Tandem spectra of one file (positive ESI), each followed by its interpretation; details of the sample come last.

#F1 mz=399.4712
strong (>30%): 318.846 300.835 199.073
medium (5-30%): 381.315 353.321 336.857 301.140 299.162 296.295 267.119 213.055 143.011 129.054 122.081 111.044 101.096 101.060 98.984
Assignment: By mass alone: 122.081 C4H12NO3+, 111.044 C6H7O2+, 101.096 C6H13O+, 101.060 C5H9O2+. Elutes at 643 s.

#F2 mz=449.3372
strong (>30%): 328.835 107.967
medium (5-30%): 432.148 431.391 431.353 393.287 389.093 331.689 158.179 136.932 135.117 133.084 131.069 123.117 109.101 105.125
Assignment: Ion formula probably C26H45N2O4+. This scan alone may not settle the call. Elutes at 644 s.

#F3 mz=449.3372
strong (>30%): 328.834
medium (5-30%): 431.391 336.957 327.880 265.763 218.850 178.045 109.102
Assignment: Ion formula probably C26H45N2O4+. This scan alone may not settle the call. Elutes at 657 s.

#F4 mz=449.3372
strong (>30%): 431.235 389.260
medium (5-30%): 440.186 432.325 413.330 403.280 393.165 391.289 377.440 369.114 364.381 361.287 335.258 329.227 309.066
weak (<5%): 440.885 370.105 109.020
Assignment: Ion formula probably C26H45N2O4+. This scan alone may not settle the call. Much of the strong signal is not assigned to this ion. Elutes at 658 s.

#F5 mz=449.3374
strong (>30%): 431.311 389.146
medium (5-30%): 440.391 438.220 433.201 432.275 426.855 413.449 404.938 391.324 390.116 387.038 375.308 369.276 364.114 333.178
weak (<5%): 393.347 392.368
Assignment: Ion formula probably C26H45N2O4+. This scan alone may not settle the call. Much of the strong signal is not assigned to this ion. Elutes at 673 s.

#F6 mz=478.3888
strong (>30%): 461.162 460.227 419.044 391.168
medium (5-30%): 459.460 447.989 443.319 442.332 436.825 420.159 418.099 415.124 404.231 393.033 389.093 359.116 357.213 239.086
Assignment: Ion formula probably C29H52NO4+. Much of the strong signal is not assigned to this ion. Elutes at 677 s.

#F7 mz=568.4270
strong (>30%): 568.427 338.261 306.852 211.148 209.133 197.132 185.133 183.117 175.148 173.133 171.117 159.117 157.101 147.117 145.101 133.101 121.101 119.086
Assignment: Candidate ion formulas, none certain: C36H59NO2P+, score 0.14. By mass alone: 173.133 C13H17+, 171.117 C13H15+, 159.117 C12H15+, 157.101 C12H13+, 147.117 C11H15+, 145.101 C11H13+, 133.101 C10H13+, 121.101 C9H13+, 119.086 C9H11+. Elutes at 687 s.

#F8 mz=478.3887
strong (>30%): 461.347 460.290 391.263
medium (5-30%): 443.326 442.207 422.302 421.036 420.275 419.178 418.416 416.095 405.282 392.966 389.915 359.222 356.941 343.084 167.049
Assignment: Ion formula probably C29H52NO4+. Much of the strong signal is not assigned to this ion. Elutes at 691 s.

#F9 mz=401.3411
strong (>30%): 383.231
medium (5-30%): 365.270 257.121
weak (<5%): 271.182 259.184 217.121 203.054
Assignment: Ion formula C27H45O2+; adduct and structure open. This scan alone may not settle the call. Much of the strong signal is not assigned to this ion. Elutes at 692 s.

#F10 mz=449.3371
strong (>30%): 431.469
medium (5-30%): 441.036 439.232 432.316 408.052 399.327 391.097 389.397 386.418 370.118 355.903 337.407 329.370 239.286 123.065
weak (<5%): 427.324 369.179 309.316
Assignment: Ion formula probably C26H45N2O4+. This scan alone may not settle the call. Much of the strong signal is not assigned to this ion. Elutes at 694 s.

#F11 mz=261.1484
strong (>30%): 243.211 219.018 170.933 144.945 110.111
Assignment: Ion formula probably C16H21O3+. This scan alone may not settle the call. Elutes at 699 s.

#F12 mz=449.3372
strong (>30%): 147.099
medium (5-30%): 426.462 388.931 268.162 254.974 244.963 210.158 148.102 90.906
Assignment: Ion formula probably C26H45N2O4+. This scan alone may not settle the call. Much of the strong signal is not assigned to this ion. Elutes at 706 s.

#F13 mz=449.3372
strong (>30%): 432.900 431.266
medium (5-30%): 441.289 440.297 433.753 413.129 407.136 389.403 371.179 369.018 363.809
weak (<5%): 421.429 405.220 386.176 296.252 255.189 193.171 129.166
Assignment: Ion formula probably C26H45N2O4+. This scan alone may not settle the call. Much of the strong signal is not assigned to this ion. Elutes at 715 s.

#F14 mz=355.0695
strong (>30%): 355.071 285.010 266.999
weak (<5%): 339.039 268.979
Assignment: Likely siloxane background ion. (p = 0.95). Elutes at 718 s.

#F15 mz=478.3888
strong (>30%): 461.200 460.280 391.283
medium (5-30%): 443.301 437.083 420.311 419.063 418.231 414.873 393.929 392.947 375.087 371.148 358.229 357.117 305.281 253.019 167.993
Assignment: Ion formula probably C29H52NO4+. Much of the strong signal is not assigned to this ion. Elutes at 720 s.

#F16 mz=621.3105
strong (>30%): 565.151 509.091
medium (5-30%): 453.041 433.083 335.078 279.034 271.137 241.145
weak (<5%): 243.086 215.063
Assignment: Ion formula C33H51O7P2+; adduct and structure open. This scan alone may not settle the call. Much of the strong signal is not assigned to this ion. Elutes at 724 s.

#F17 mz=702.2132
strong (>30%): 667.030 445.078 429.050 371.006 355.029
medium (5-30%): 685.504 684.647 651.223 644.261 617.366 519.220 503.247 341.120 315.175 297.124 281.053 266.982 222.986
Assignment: Likely siloxane background ion. This scan alone may not settle the call. (p = 0.93). Elutes at 725 s.

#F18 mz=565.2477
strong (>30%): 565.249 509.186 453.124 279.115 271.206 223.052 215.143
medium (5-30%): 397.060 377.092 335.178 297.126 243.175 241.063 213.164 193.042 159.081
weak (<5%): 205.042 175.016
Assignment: Ion formula probably C29H43O7P2+. (p = 0.58). Elutes at 727 s.
Annotated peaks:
- 565.249 = precursor
- 509.186 = C25H35O7P2+ (loss of C4H8)
- 453.124 = C21H27O7P2+
- 397.060 = C17H19O7P2+
- 377.092 = C15H23O7P2+
- 335.178 = C19H28O3P+
- 297.126 = C15H22O4P+
- 279.115 = C15H20O3P+
- 271.206 = C19H27O+
- 243.175 = C17H23O+
- 241.063 = C11H14O4P+
- 223.052 = C11H12O3P+
- 215.143 = C15H19O+
- 213.164 = C16H21+
- 159.081 = C11H11O+

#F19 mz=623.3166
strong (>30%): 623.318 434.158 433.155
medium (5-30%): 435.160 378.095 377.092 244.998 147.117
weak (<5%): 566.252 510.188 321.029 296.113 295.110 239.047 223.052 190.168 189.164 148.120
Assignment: Ion formula probably C33H51O7P2+. What was isolated is the M+2 isotope of that ion. Elutes at 727 s.

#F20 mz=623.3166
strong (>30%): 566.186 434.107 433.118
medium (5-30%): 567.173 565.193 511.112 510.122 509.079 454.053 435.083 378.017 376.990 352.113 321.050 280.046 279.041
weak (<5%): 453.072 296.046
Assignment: Ion formula probably C33H51O7P2+. What was isolated is the M+2 isotope of that ion. Elutes at 728 s.

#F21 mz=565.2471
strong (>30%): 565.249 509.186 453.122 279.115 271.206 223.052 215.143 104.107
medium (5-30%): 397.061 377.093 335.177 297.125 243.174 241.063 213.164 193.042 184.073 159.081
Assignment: Ion formula probably C29H43O7P2+. (p = 0.58). Elutes at 737 s.
Annotated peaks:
- 565.249 = precursor
- 509.186 = C25H35O7P2+ (loss of C4H8)
- 453.122 = C21H27O7P2+
- 397.061 = C17H19O7P2+
- 377.093 = C15H23O7P2+
- 335.177 = C19H28O3P+
- 297.125 = C15H22O4P+
- 279.115 = C15H20O3P+
- 271.206 = C19H27O+
- 243.174 = C17H23O+
- 241.063 = C11H14O4P+
- 223.052 = C11H12O3P+
- 215.143 = C15H19O+
- 213.164 = C16H21+
- 159.081 = C11H11O+

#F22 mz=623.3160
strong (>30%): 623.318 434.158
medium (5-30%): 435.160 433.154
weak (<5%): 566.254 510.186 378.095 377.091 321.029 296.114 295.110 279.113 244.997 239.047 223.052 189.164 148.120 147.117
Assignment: Ion formula probably C33H51O7P2+. What was isolated is the M+2 isotope of that ion. Elutes at 737 s.

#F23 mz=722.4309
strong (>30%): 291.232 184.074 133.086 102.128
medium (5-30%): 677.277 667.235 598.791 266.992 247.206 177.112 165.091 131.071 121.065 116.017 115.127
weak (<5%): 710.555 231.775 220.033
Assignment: By mass alone: 133.086 C6H13O3+, 121.065 C8H9O+, 102.128 C6H16N+. Elutes at 744 s.

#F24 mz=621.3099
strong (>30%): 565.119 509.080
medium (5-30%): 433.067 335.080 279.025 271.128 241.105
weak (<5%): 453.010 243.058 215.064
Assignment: Ion formula C33H51O7P2+; adduct and structure open. This scan alone may not settle the call. Much of the strong signal is not assigned to this ion. Elutes at 746 s.

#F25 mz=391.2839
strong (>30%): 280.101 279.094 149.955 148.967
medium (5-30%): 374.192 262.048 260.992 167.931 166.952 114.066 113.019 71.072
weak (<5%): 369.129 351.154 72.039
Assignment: Ion formula probably C24H39O4+. This scan alone may not settle the call. Much of the strong signal is not assigned to this ion. Elutes at 749 s.

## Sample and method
Species: Homo sapiens
Instrument: LTQ Velos ETD
Sample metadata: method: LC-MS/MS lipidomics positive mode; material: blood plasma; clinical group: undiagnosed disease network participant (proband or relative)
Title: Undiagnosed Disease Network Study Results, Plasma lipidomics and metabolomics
